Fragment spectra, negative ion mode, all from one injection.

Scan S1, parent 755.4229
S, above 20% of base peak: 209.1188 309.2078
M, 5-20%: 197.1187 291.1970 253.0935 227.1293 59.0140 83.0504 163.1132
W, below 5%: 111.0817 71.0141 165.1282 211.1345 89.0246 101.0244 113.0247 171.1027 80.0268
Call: Formula candidates: C39H63O14- (score 0.75, explains 100%). Top candidate: [M-H]- of C39H64O14. Assuming C39H63O14-: peaks explained: 309.2078 C18H29O4-, 291.1970 C18H27O3-, 253.0935 C9H17O8-, 227.1293 C12H19O4-, 209.1188 C12H17O3-, 197.1187 C11H17O3-, 163.1132 C11H15O-, 111.0817 C7H11O-, 83.0504 C5H7O-, 71.0141 C3H3O2-, 59.0140 C2H3O2-. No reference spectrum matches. Collision energy 27.5.

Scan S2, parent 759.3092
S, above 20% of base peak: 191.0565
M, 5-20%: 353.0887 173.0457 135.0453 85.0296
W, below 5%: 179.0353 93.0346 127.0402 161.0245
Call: Formula candidates: C35H51O18- (score 0.72, explains 100%). Assuming C35H51O18-: assigned ions: 353.0887 C16H17O9-, 191.0565 C7H11O6-, 179.0353 C9H7O4-, 173.0457 C7H9O5-, 135.0453 C8H7O2-, 93.0346 C6H5O-, 85.0296 C4H5O2-. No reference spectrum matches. Collision energy 27.5.

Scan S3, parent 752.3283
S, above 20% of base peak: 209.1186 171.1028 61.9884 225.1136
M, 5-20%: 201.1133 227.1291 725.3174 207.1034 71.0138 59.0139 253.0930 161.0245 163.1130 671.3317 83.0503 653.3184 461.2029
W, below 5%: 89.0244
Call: Formula candidates: C40H50NO13- (score 0.59, explains 97%). Assuming C40H50NO13-: fragments: 725.3174 C39H49O13-, 461.2029 C21H33O11-, 253.0930 C9H17O8-, 227.1291 C12H19O4-, 225.1136 C12H17O4-, 209.1186 C12H17O3-, 207.1034 C12H15O3-, 201.1133 C10H17O4-, 171.1028 C9H15O3-, 163.1130 C11H15O-, 161.0245 C9H5O3-, 89.0244 C3H5O3-, 83.0503 C5H7O-, 71.0138 C3H3O2-, 59.0139 C2H3O2-. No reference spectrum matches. Collision energy 27.5.

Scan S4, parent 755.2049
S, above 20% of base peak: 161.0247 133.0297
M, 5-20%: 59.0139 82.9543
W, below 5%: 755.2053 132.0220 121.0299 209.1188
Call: Tentative composition C33H39O20-. (p = 0.65). Collision energy 27.5.
Assigned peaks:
- 755.2053: precursor
- 161.0247: C9H5O3-
- 133.0297: C8H5O2-
- 59.0139: C2H3O2-

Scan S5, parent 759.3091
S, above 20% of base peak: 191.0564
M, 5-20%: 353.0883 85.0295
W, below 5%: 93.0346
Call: Formula candidates: C35H51O18- (score 0.73, explains 100%). Assuming C35H51O18-: peaks explained: 353.0883 C16H17O9-, 191.0564 C7H11O6-, 85.0295 C4H5O2-. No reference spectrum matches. Collision energy 27.5.

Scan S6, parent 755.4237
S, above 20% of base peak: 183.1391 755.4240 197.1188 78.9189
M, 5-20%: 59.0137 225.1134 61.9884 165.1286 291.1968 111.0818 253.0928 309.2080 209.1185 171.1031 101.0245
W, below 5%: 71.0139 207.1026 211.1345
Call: Tentative composition C39H63O14-. (p = 0.66). Collision energy 27.5.
Assigned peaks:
- 755.4240: precursor
- 309.2080: C18H29O4-
- 291.1968: C18H27O3-
- 253.0928: C9H17O8-
- 225.1134: C12H17O4-
- 211.1345: C12H19O3-
- 209.1185: C12H17O3-
- 207.1026: C12H15O3-
- 197.1188: C11H17O3-
- 183.1391: C11H19O2-
- 171.1031: C9H15O3-
- 165.1286: C11H17O-
- 111.0818: C7H11O-
- 101.0245: C4H5O3-
- 71.0139: C3H3O2-
- 59.0137: C2H3O2-

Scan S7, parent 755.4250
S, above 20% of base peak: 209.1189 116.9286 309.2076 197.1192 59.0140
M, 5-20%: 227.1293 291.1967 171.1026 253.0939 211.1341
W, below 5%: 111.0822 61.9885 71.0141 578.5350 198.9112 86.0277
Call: Low-mass fragments fit 171.1026 C9H15O3-, 59.0140 C2H3O2-. Formula: undetermined. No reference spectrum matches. Collision energy 27.5.

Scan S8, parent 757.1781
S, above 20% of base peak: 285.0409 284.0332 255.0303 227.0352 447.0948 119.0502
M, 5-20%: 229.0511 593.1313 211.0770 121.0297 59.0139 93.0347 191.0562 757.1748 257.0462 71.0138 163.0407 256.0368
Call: Likely formula C39H34O16 ([M-H]-, ion C39H33O16-). (p = 0.77). Collision energy 27.5.
Assigned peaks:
- 757.1748: precursor
- 593.1313: C30H25O13-
- 447.0948: C21H19O11-
- 285.0409: C15H9O6-
- 284.0332: C15H8O6-•
- 257.0462: C14H9O5-
- 229.0511: C13H9O4-
- 227.0352: C13H7O4-
- 211.0770: C14H11O2-
- 191.0562: C7H11O6-
- 163.0407: C9H7O3-
- 121.0297: C7H5O2-
- 119.0502: C8H7O-
- 93.0347: C6H5O-
- 71.0138: C3H3O2-
- 59.0139: C2H3O2-

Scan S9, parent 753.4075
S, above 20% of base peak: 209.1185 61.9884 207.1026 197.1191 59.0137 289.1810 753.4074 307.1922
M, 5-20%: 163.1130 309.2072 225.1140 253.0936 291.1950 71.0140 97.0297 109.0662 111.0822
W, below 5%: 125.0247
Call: Tentative composition C39H61O14-. (p = 0.77). Collision energy 27.5.
Assigned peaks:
- 753.4074: precursor
- 309.2072: C18H29O4-
- 307.1922: C18H27O4-
- 289.1810: C18H25O3-
- 253.0936: C9H17O8-
- 225.1140: C12H17O4-
- 209.1185: C12H17O3-
- 207.1026: C12H15O3-
- 197.1191: C11H17O3-
- 163.1130: C11H15O-
- 125.0247: C6H5O3-
- 111.0822: C7H11O-
- 109.0662: C7H9O-
- 97.0297: C5H5O2-
- 71.0140: C3H3O2-
- 59.0137: C2H3O2-

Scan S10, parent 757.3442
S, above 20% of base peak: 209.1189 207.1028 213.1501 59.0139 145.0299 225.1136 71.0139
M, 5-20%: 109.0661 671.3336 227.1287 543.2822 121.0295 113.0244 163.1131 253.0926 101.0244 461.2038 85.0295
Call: Tentative composition C34H58ClO16-. (p = 0.56). Collision energy 27.5.
Assigned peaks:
- 543.2822: C27H43O11-
- 461.2038: C21H33O11-
- 253.0926: C9H17O8-
- 227.1287: C12H19O4-
- 225.1136: C12H17O4-
- 213.1501: C12H21O3-
- 209.1189: C12H17O3-
- 207.1028: C12H15O3-
- 163.1131: C11H15O-
- 145.0299: C9H5O2-
- 121.0295: C7H5O2-
- 113.0244: C5H5O3-
- 109.0661: C7H9O-
- 101.0244: C4H5O3-
- 85.0295: C4H5O2-
- 71.0139: C3H3O2-
- 59.0139: C2H3O2-

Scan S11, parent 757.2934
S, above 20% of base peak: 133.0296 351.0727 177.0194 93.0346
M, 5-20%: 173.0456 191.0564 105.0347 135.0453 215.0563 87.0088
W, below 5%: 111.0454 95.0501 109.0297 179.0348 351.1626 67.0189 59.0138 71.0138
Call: Formula candidates: C35H49O18- (score 0.78, explains 97%); C36H45N4O14- (score 0.12, explains 100%). Top candidate: [M-H]- of C35H50O18. Assuming C35H49O18-: assigned ions: 351.0727 C16H15O9-, 215.0563 C9H11O6-, 191.0564 C7H11O6-, 177.0194 C9H5O4-, 173.0456 C7H9O5-, 135.0453 C8H7O2-, 133.0296 C8H5O2-, 111.0454 C6H7O2-, 105.0347 C7H5O-, 95.0501 C6H7O-, 93.0346 C6H5O-, 87.0088 C3H3O3-. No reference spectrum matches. Collision energy 27.5.

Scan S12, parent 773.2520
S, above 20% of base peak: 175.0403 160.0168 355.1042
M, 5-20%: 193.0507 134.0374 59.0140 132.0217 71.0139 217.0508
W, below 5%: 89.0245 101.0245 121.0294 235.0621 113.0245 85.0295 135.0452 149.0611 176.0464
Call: Tentative composition C34H45O20-. (p = 0.85). Collision energy 27.5.
Assigned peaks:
- 355.1042: C16H19O9-
- 217.0508: C12H9O4-
- 193.0507: C10H9O4-
- 175.0403: C10H7O3-
- 134.0374: C8H6O2-•
- 89.0245: C3H5O3-
- 71.0139: C3H3O2-
- 59.0140: C2H3O2-

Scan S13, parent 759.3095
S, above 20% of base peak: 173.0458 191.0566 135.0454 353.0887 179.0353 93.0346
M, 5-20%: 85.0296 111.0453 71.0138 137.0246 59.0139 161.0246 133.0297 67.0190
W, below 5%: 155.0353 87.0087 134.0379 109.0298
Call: Formula candidates: C35H51O18- (score 0.58, explains 100%). Assuming C35H51O18-: main product ions: 353.0887 C16H17O9-, 191.0566 C7H11O6-, 179.0353 C9H7O4-, 173.0458 C7H9O5-, 161.0246 C9H5O3-, 155.0353 C7H7O4-, 137.0246 C7H5O3-, 135.0454 C8H7O2-, 133.0297 C8H5O2-, 111.0453 C6H7O2-, 93.0346 C6H5O-, 87.0087 C3H3O3-, 85.0296 C4H5O2-, 71.0138 C3H3O2-, 67.0190 C4H3O-, 59.0139 C2H3O2-. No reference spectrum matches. Collision energy 27.5.

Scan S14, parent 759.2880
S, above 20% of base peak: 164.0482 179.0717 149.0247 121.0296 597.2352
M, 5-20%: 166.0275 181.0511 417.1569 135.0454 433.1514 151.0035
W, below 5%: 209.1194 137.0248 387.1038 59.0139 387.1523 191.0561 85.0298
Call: Likely formula C38H48O16 ([M-H]-, ion C38H47O16-). (p = 0.78). Collision energy 27.5.
Assigned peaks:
- 597.2352: C32H37O11-
- 433.1514: C22H25O9-
- 417.1569: C22H25O8-
- 209.1194: C12H17O3-
- 181.0511: C9H9O4-
- 179.0717: C10H11O3-
- 166.0275: C8H6O4-•
- 164.0482: C9H8O3-•
- 149.0247: C8H5O3-
- 137.0248: C7H5O3-
- 135.0454: C8H7O2-
- 121.0296: C7H5O2-

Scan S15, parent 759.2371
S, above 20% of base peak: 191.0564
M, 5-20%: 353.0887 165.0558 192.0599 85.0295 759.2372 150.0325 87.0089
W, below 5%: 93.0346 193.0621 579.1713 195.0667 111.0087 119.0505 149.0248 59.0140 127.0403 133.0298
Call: Low-mass fragments fit 87.0089 C3H3O3-, 85.0295 C4H5O2-. Formula: undetermined. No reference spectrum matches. Collision energy 27.5.

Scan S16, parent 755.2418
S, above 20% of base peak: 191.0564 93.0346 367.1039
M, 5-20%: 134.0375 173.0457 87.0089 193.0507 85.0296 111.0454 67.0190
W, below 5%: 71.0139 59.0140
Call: Formula candidates: C34H43O19- (score 0.55, explains 100%); C35H39N4O15- (score 0.14, explains 100%); C45H40O9P- (score 0.08, explains 100%). Top candidate: [M-H]- of C34H44O19. Assuming C34H43O19-: fragments: 367.1039 C17H19O9-, 193.0507 C10H9O4-, 191.0564 C7H11O6-, 173.0457 C7H9O5-, 111.0454 C6H7O2-, 93.0346 C6H5O-, 87.0089 C3H3O3-, 85.0296 C4H5O2-, 67.0190 C4H3O-. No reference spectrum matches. Collision energy 27.5.

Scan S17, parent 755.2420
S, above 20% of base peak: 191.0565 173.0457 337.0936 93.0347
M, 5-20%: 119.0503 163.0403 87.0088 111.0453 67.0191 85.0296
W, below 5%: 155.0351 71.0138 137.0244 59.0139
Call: Formula candidates: C34H43O19- (score 0.53, explains 100%); C35H39N4O15- (score 0.09, explains 100%). Top candidate: [M-H]- of C34H44O19. Assuming C34H43O19-: fragment formulas: 337.0936 C16H17O8-, 191.0565 C7H11O6-, 173.0457 C7H9O5-, 163.0403 C9H7O3-, 119.0503 C8H7O-, 111.0453 C6H7O2-, 93.0347 C6H5O-, 87.0088 C3H3O3-, 85.0296 C4H5O2-, 67.0191 C4H3O-. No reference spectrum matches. Collision energy 27.5.

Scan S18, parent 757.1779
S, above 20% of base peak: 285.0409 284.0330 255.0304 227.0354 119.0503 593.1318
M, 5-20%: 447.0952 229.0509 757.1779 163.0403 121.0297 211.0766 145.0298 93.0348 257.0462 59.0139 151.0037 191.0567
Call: Likely formula C39H34O16 ([M-H]-, ion C39H33O16-). (p = 0.77). Collision energy 27.5.
Assigned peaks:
- 757.1779: precursor
- 593.1318: C30H25O13-
- 447.0952: C21H19O11-
- 285.0409: C15H9O6-
- 284.0330: C15H8O6-•
- 257.0462: C14H9O5-
- 229.0509: C13H9O4-
- 227.0354: C13H7O4-
- 211.0766: C14H11O2-
- 191.0567: C7H11O6-
- 163.0403: C9H7O3-
- 145.0298: C9H5O2-
- 121.0297: C7H5O2-
- 119.0503: C8H7O-
- 93.0348: C6H5O-
- 59.0139: C2H3O2-

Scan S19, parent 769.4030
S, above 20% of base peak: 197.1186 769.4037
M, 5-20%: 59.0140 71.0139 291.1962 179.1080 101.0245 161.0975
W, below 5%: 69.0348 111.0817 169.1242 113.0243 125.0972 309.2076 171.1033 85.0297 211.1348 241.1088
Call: Low-mass fragments fit 101.0245 C4H5O3-, 71.0139 C3H3O2-, 59.0140 C2H3O2-. Formula: undetermined. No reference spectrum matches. Collision energy 27.5.

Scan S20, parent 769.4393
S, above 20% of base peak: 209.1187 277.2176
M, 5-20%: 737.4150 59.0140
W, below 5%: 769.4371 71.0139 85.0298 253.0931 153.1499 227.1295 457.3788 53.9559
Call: Precursor loses CH4O to 737.4150. Low-mass fragments fit 59.0140 C2H3O2-. Formula: undetermined. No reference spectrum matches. Collision energy 27.5.

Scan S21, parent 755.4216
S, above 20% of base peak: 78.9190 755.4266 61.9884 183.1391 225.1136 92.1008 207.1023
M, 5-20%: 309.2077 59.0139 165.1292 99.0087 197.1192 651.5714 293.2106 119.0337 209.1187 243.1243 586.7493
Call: Low-mass fragments fit 165.1292 C11H17O-, 99.0087 C4H3O3-, 59.0139 C2H3O2-. Formula: undetermined. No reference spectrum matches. Collision energy 27.5.

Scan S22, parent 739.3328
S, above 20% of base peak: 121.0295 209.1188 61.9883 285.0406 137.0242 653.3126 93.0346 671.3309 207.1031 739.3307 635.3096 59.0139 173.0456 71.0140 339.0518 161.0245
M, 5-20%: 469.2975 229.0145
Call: Tentative composition C40H51O13-. (p = 0.54). Collision energy 27.5.
Assigned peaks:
- 739.3307: precursor
- 635.3096: C33H47O12-
- 469.2975: C29H41O5-
- 339.0518: C18H11O7-
- 285.0406: C15H9O6-
- 209.1188: C12H17O3-
- 207.1031: C12H15O3-
- 173.0456: C7H9O5-
- 161.0245: C9H5O3-
- 137.0242: C7H5O3-
- 121.0295: C7H5O2-
- 93.0346: C6H5O-
- 71.0140: C3H3O2-
- 59.0139: C2H3O2-

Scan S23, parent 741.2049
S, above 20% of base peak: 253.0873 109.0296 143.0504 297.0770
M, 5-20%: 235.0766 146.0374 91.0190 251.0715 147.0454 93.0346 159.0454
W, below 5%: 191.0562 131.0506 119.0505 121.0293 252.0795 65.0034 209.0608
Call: Low-mass fragments fit 109.0296 C6H5O2-, 93.0346 C6H5O-. Formula candidates: C36H37O17- (score 0.45, explains 100%); C47H34O7P- (score 0.08, explains 100%). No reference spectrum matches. Collision energy 27.5.

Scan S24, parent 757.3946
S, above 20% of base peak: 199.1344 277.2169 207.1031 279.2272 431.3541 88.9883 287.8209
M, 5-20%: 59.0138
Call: Formula candidates: C45H57O10- (score 0.66, explains 82%). Top candidate: [M-H]- of C45H58O10. Assuming C45H57O10-: main product ions: 431.3541 C28H47O3-, 277.2169 C18H29O2-, 207.1031 C12H15O3-, 199.1344 C11H19O3-, 88.9883 C2HO4-, 59.0138 C2H3O2-. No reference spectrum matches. Collision energy 27.5.

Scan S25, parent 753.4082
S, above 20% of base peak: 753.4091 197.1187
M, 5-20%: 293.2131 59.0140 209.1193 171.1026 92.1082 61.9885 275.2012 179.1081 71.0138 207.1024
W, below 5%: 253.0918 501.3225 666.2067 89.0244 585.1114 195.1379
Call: Tentative composition C39H61O14-. (p = 0.56). Collision energy 27.5.
Assigned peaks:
- 753.4091: precursor
- 501.3225: C30H45O6-
- 293.2131: C18H29O3-
- 275.2012: C18H27O2-
- 209.1193: C12H17O3-
- 207.1024: C12H15O3-
- 197.1187: C11H17O3-
- 179.1081: C11H15O2-
- 171.1026: C9H15O3-
- 89.0244: C3H5O3-
- 71.0138: C3H3O2-
- 59.0140: C2H3O2-

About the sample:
Source given for the study: Prunus persica
Instrument: Q Exactive
Study: Reference metabolome of Prunus persica, several tissues, redundant spectra removed
